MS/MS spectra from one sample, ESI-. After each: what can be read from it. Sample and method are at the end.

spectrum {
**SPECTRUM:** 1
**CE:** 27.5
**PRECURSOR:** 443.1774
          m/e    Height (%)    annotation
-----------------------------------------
       59.014            21     C2H3O2-
       71.014            14     C3H3O2-
       78.959            26
       89.024            28     C3H5O3-
       96.960            18
       96.970            83
      101.024            20     C4H5O3-
      103.040           100     C4H7O3-
      147.066            47    C6H11O4-
      313.114            61  C11H21O10-
}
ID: Tentative composition C17H31O13-.
Possible structures (probability): Lentztrehalose, CC(C)(O)C(O)COC1C(CO)OC(OC2OC(CO)C(O)C(O)C2O)C(O)C1O as [M-H]- (15%); CCCCOC1OC(CO)C(OC2OC(CO)C(O)C(O)C2O)C(O)C1O as [M+HCOO]- (8%); CC1OC(OC2C(O)C(C)OC(OC(CO)C(O)C(O)CO)C2O)C(O)C(O)C1O as [M-H]- (6%); CC(C)OC1OC(COCO)C(O)C(O)C1OC1OC(COCO)C(O)C(O)C1O as [M-H]- (5%); something else (66%)

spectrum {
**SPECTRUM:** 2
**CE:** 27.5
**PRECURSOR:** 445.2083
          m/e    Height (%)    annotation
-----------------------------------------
       59.014            35     C2H3O2-
       71.014            24     C3H3O2-
       73.029             4     C3H5O2-
       75.009             3     C2H3O3-
       85.029            10     C4H5O2-
       89.024            18     C3H5O3-
      101.024            21     C4H5O3-
      113.024            12     C5H5O3-
      119.035             5     C4H7O4-
      445.209           100 C21H33O10- (precursor)
}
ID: Tentatively CC1(C)C2C=C(COC3OC(COC4OCC(O)(CO)C4O)C(O)C(O)C3O)CC1C2 or a related isomer (C21H34O10, [M-H]-). Likely class: Prenol lipids.
Possible structures for C21H34O10 [M-H]- (probability): CC1(C)C2C=C(COC3OC(COC4OCC(O)(CO)C4O)C(O)C(O)C3O)CC1C2 (9%); CC1(C)C2CC=C(COC3OC(COC4OCC(O)(CO)C4O)C(O)C(O)C3O)C1C2 (9%); C=C1C(OC2OC(COC3OCC(O)(CO)C3O)C(O)C(O)C2O)CC2CC1C2(C)C (5%); CC1(C)C2CC=C(COC3OC(COC4OC(CO)C(O)C4O)C(O)C(O)C3O)C1C2 (3%); something else (74%)

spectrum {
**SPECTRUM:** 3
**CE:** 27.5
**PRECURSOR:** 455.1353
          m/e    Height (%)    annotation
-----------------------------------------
      125.024            30     C6H5O3-
      137.024            18     C7H5O3-
      165.019            29     C8H5O4-
      202.064            16  C12H10O3-•
      215.071            10   C13H11O3-
      261.113           100   C15H17O4-
      287.093             9   C16H15O5-
      289.108            41   C16H17O5-
      437.123            11
      455.135            89 C24H23O9- (precursor)
}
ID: Tentative composition C24H23O9-.

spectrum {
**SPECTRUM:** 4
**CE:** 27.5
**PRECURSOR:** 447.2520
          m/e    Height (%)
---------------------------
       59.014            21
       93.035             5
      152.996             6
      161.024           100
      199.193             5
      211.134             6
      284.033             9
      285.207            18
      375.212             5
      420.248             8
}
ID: Formula candidates: C22H40O7P- 0.85. The first would be C22H41O7P as [M-H]-. If C22H40O7P-: fragment formulas: 285.207 C16H29O4-, 211.134 C12H19O3-, 161.024 C9H5O3-, 152.996 C3H6O5P-, 93.035 C6H5O-, 59.014 C2H3O2-.

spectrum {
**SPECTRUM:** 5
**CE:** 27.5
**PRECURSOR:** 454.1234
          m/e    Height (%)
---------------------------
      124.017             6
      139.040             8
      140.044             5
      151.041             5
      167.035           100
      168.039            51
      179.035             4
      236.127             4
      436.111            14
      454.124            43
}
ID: Formula candidates: C16H25ClN3O10- 0.08. Low-mass fragments fit 139.040 C7H7O3-.

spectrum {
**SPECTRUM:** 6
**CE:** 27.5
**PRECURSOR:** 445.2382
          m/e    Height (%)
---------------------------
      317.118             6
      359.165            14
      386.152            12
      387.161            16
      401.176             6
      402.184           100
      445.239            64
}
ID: Formula candidates: C29H33O4- 0.86; C21H37N2O6S- 0.13. The first would be C29H34O4 as [M-H]-. If C29H33O4-: peaks explained: 401.176 C26H25O4-, 387.161 C25H23O4-, 359.165 C24H23O3-, 317.118 C21H17O3-.

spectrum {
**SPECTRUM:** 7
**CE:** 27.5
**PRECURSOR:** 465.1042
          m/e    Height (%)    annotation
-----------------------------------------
      109.030            51     C6H5O2-
      123.045            27     C7H7O2-
      151.004            21
      151.040            39     C8H7O3-
      152.011            21    C7H4O4-•
      153.019            70     C7H5O4-
      167.035            14     C8H7O4-
      179.035            38     C9H7O4-
      303.087            51   C16H15O6-
      465.102           100 C21H21O12- (precursor)
}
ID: [M-H]- of C21H22O12; probably COc1cc(C(=O)O)ccc1OC1OC(COC(=O)c2ccc(O)c(O)c2)C(O)C(O)C1O or a near isomer.

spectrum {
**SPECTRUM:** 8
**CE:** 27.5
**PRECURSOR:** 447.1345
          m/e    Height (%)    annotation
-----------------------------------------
       59.014             1     C2H3O2-
       78.959            11        O3P-
       96.970             1      H2O4P-
      149.001             8    C4H6O4P-
      158.925             1
      179.011             2    C5H8O5P-
      347.082             1 C14H21O6P2-
      417.125             1 C18H27O7P2- (CH2O lost)
      447.135           100 C19H29O8P2- (precursor)
}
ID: Tentative composition C19H29O8P2-.
Possible structures for C19H30O8P2 [M-H]- (probability): CC(C)(C)c1ccc(OP2(=O)OCC3(COP(=O)(O)OC3)CO2)c(C(C)(C)C)c1 (47%); something else (53%)

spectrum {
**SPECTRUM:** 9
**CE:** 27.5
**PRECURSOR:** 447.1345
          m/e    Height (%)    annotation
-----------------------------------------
       78.959            10        O3P-
       96.970             1      H2O4P-
      149.001             8    C4H6O4P-
      158.925             1
      179.011             2    C5H8O5P-
      347.082             1 C14H21O6P2-
      417.124             2 C18H27O7P2- (CH2O lost)
      431.106             1
      447.135           100 C19H29O8P2- (precursor)
}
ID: Tentative composition C19H29O8P2-.
Possible structures for C19H30O8P2 [M-H]- (probability): CC(C)(C)c1ccc(OP2(=O)OCC3(COP(=O)(O)OC3)CO2)c(C(C)(C)C)c1 (47%); something else (53%)

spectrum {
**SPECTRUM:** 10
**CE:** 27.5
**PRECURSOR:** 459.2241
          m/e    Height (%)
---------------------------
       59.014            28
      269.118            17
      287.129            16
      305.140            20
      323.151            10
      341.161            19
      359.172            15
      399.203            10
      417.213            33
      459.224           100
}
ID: Losses from the precursor: C2H2O to 417.213, C2H4O2 to 399.203. Low-mass fragments fit 59.014 C2H3O2-.

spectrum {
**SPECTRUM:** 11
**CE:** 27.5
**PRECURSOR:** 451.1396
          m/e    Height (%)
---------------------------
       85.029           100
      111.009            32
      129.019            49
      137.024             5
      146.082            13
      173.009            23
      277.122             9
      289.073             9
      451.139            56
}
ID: Low-mass fragments fit 173.009 C6H5O6-, 146.082 C6H12NO3-, 129.019 C5H5O4-, 111.009 C5H3O3-, 85.029 C4H5O2-.

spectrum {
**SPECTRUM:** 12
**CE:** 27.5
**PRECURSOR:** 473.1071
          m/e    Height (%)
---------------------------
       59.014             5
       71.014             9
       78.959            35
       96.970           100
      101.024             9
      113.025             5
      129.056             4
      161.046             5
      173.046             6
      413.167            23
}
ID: Formula candidates: C16H26O14P- 0.75. If C16H26O14P-: peaks explained: 173.046 C7H9O5-, 161.046 C6H9O5-, 129.056 C6H9O3-, 113.025 C5H5O3-, 101.024 C4H5O3-, 96.970 H2O4P-, 78.959 O3P-, 71.014 C3H3O2-, 59.014 C2H3O2-.

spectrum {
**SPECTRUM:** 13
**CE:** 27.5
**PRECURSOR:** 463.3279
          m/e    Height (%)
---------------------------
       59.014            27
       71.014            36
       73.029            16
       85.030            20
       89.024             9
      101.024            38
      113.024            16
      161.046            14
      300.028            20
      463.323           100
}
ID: Formula candidates: C24H47O8- 0.78. If C24H47O8-: peaks explained: 161.046 C6H9O5-, 113.024 C5H5O3-, 101.024 C4H5O3-, 89.024 C3H5O3-, 85.030 C4H5O2-, 73.029 C3H5O2-, 71.014 C3H3O2-, 59.014 C2H3O2-.

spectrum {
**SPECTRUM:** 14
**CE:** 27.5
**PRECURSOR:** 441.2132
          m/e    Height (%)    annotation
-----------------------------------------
       59.014           100     C2H3O2-
       86.882             7
      111.046             7     C6H7O2-
      269.118             9
      305.141             6
      383.170            41 C19H27O8- (C3H6O lost)
      397.090             8
      441.213            71 C22H33O9- (precursor)
}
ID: Tentative composition C22H33O9-.

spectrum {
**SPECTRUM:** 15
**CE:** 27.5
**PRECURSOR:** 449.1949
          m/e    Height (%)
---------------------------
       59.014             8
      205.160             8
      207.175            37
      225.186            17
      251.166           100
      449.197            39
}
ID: Formula candidates: C20H34O9P- 0.66. The first would be C20H35O9P as [M-H]-. If C20H34O9P-: assigned ions: 251.166 C15H23O3-, 225.186 C14H25O2-, 207.175 C14H23O-, 205.160 C14H21O-, 59.014 C2H3O2-.

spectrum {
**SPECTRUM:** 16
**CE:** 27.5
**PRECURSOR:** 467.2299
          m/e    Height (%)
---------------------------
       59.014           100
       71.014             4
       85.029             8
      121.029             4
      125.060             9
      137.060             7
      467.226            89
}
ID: Formula candidates: C25H31N4O5- 0.65. The first would be C25H32N4O5 as [M-H]-. If C25H31N4O5-: fragment formulas: 137.060 C8H9O2-, 121.029 C7H5O2-, 85.029 C4H5O2-, 71.014 C3H3O2-, 59.014 C2H3O2-.

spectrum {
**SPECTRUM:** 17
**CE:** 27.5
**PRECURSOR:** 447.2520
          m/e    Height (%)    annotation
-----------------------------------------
      279.233           100   C18H31O2-
      447.252            27 C22H40O7P- (precursor)
}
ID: Tentatively CCCCCC=CCC=CCCCCCCCC(=O)OCC(O)COP(=O)(O)OC or a related isomer (C22H41O7P, [M-H]-). Likely class: Glycerophospholipids.
Possible structures for C22H41O7P [M-H]- (probability): CCCCCC=CCC=CCCCCCCCC(=O)OCC(O)COP(=O)(O)OC (56%); CCCCCC=CCC=CCCCCCCCC(=O)OC(CO)COP(=O)(O)OC (in silico) (6%); something else (38%)

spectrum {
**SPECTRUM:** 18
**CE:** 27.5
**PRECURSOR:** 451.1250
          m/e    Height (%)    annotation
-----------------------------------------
      109.030            21     C6H5O2-
      123.045            14     C7H7O2-
      125.024            19     C6H5O3-
      137.025            23     C7H5O3-
      165.020            14     C8H5O4-
      203.071            28   C12H11O3-
      205.050            17    C11H9O4-
      245.082            38   C14H13O4-
      289.072           100   C15H13O6-
      451.127            33 C21H23O11- (precursor)
}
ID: Tentatively Catechin 7-O-glucopyranoside, OCC1OC(Oc2cc(O)c3c(c2)OC(c2ccc(O)c(O)c2)C(O)C3)C(O)C(O)C1O or a related isomer (C21H24O11, [M-H]-). Likely class: Flavonoids.
Possible structures for C21H24O11 [M-H]- (probability): Catechin 7-O-glucopyranoside, OCC1OC(Oc2cc(O)c3c(c2)OC(c2ccc(O)c(O)c2)C(O)C3)C(O)C(O)C1O (42%); Catechin-5-O-glucoside, OCC1OC(Oc2cc(O)cc3c2CC(O)C(c2ccc(O)c(O)c2)O3)C(O)C(O)C1O (13%); Catechin 4'-O-glucopyranoside, OCC1OC(Oc2ccc(C3Oc4cc(O)cc(O)c4CC3O)cc2O)C(O)C(O)C1O (5%); Catechin 3'-glucoside, OCC1OC(Oc2cc(C3Oc4cc(O)cc(O)c4CC3O)ccc2O)C(O)C(O)C1O (4%); OCC1OC(CO)(OC2Cc3c(O)cc(O)cc3OC2c2ccc(O)c(O)c2)C(O)C1O (3%); something else (33%)

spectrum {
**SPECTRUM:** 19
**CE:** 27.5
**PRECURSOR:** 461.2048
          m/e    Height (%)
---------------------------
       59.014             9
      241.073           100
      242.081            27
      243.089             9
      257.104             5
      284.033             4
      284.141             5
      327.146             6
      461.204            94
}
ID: Formula candidates: C22H29N4O7- 0.11. Low-mass fragments fit 59.014 C2H3O2-.

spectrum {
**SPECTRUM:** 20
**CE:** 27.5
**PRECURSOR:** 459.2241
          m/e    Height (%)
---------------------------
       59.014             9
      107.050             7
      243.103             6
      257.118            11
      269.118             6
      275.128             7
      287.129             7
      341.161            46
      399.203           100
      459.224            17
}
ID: Losses from the precursor: C2H4O2 to 399.203. Low-mass fragments fit 107.050 C7H7O-, 59.014 C2H3O2-.

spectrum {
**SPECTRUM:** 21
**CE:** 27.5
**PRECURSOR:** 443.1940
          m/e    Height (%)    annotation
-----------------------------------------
       59.014             8     C2H3O2-
      123.045            50     C7H7O2-
      153.056           100     C8H9O3-
      181.088             4   C10H13O3-
      443.189            24 C22H27N4O6- (precursor)
}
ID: Tentative composition C22H27N4O6-.

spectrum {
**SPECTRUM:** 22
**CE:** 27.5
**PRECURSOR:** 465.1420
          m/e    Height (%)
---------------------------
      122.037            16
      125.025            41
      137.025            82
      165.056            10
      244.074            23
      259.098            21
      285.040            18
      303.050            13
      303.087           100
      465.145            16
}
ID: Formula candidates: C23H21N4O7- 0.37. Low-mass fragments fit 125.025 C6H5O3-.

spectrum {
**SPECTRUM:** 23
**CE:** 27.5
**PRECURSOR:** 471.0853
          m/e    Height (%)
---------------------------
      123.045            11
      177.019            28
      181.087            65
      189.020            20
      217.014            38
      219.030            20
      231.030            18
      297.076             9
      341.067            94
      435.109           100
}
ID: Formula candidates: C24H20ClO8- 0.25. Losses from the precursor: HCl to 435.109. Low-mass fragments fit 123.045 C7H7O2-.

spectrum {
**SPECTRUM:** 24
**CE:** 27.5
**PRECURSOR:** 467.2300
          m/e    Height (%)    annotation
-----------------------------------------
       59.014           100     C2H3O2-
      347.187             5
      467.229            11 C25H31N4O5- (precursor)
}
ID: Tentative composition C25H31N4O5-.

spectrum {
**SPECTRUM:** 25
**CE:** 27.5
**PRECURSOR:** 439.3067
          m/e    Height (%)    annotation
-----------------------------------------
       59.014           100     C2H3O2-
}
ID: Likely formula C25H44O6 ([M-H]-, ion C25H43O6-).

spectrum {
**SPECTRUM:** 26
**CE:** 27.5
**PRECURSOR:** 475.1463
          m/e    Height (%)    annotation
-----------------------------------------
       59.014            17     C2H3O2-
       71.014             9     C3H3O2-
       89.025            11     C3H5O3-
       93.034            21      C6H5O-
      101.024             8     C4H5O3-
      123.045            37     C7H7O2-
      137.025            75     C7H5O3-
      179.035            12     C9H7O4-
      253.108             8   C13H17O5-
      475.146           100 C20H27O13- (precursor)
}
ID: Likely formula C20H28O13 ([M-H]-, ion C20H27O13-).

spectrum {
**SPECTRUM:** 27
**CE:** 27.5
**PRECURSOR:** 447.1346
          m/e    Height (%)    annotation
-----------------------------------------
       78.959            11        O3P-
       96.970             1      H2O4P-
      149.001             9    C4H6O4P-
      158.925             2
      179.011             2    C5H8O5P-
      326.162             1
      347.084             1
      417.123             1 C18H27O7P2- (CH2O lost)
      431.103             1 C18H25O8P2- (CH4 lost)
      447.135           100 C19H29O8P2- (precursor)
}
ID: Tentative composition C19H29O8P2-.
Possible structures for C19H30O8P2 [M-H]- (probability): CC(C)(C)c1ccc(OP2(=O)OCC3(COP(=O)(O)OC3)CO2)c(C(C)(C)C)c1 (47%); something else (53%)

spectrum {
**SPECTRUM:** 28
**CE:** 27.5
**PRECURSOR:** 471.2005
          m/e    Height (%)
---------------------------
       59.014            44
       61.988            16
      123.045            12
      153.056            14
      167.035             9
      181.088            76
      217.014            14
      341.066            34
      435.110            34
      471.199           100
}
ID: Low-mass fragments fit 153.056 C8H9O3-, 123.045 C7H7O2-, 59.014 C2H3O2-.

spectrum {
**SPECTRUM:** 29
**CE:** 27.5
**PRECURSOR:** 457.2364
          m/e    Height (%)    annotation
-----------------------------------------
       78.959            32        O3P-
      152.996           100    C3H6O5P-
      457.237            20 C23H38O7P- (precursor)
}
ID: A weak lead: LPA 20:4, C23H39O7P, [M-H]-.

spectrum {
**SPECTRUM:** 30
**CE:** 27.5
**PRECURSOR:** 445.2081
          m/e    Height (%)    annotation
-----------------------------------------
       59.014            45     C2H3O2-
       71.014            56     C3H3O2-
       73.029            27     C3H5O2-
       85.029            27     C4H5O2-
       89.024            37     C3H5O3-
       99.009            16     C4H3O3-
      101.024            49     C4H5O3-
      113.024            27     C5H5O3-
      313.166            26   C16H25O6-
      445.207           100 C21H33O10- (precursor)
}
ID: Tentatively CC1(C)C2C=C(COC3OC(COC4OCC(O)(CO)C4O)C(O)C(O)C3O)CC1C2 or a related isomer (C21H34O10, [M-H]-). Likely class: Prenol lipids.
Possible structures for C21H34O10 [M-H]- (probability): CC1(C)C2C=C(COC3OC(COC4OCC(O)(CO)C4O)C(O)C(O)C3O)CC1C2 (9%); CC1(C)C2CC=C(COC3OC(COC4OCC(O)(CO)C4O)C(O)C(O)C3O)C1C2 (9%); C=C1C(OC2OC(COC3OCC(O)(CO)C3O)C(O)C(O)C2O)CC2CC1C2(C)C (5%); CC1(C)C2CC=C(COC3OC(COC4OC(CO)C(O)C4O)C(O)C(O)C3O)C1C2 (3%); something else (74%)

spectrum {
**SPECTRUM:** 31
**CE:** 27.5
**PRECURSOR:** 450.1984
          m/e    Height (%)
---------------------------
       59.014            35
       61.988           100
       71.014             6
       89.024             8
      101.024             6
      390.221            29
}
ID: Low-mass fragments fit 101.024 C4H5O3-, 89.024 C3H5O3-, 71.014 C3H3O2-, 59.014 C2H3O2-.

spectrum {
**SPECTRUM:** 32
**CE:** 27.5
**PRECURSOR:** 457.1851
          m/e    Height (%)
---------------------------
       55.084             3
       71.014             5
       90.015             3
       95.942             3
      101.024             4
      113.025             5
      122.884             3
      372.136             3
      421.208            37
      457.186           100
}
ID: Losses from the precursor: HCl to 421.208. Low-mass fragments fit 113.025 C5H5O3-, 71.014 C3H3O2-.

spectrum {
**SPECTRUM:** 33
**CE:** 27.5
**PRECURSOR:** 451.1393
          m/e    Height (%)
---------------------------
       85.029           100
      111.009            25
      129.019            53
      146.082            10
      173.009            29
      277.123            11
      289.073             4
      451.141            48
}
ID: Formula candidates: C25H23O8- 0.61. The first would be C25H24O8 as [M-H]-. If C25H23O8-: fragment formulas: 289.073 C15H13O6-, 277.123 C19H17O2-, 173.009 C6H5O6-, 129.019 C5H5O4-, 111.009 C5H3O3-, 85.029 C4H5O2-.

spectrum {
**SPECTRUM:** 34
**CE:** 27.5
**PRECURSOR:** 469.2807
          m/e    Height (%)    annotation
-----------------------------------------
       59.014           100     C2H3O2-
      116.928            59
      155.107             5    C9H15O2-
      335.222            12
}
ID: Tentative composition C25H41O8-.
Possible structures for C25H42O8 [M-H]- (probability): CCCCCC(O)C=CC1C(=O)CC(O)C1CCCCCCC(=O)OCC(CO)OC(C)=O (9%); CCCCCC(O)C=CC1C(O)CC(=O)C1CCCCCCC(=O)OCC(O)COC(C)=O (9%); CCCCCC(O)C=CC1C(=O)CC(O)C1CCCCCCC(=O)OC(CO)COC(C)=O (7%); something else (75%)

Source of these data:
Source given for the study: Taxus wallichiana var. chinensis
Instrument: Q Exactive
Title: Reference metabolome of Taxus wallichiana var. chinensis, several tissues, redundant spectra removed
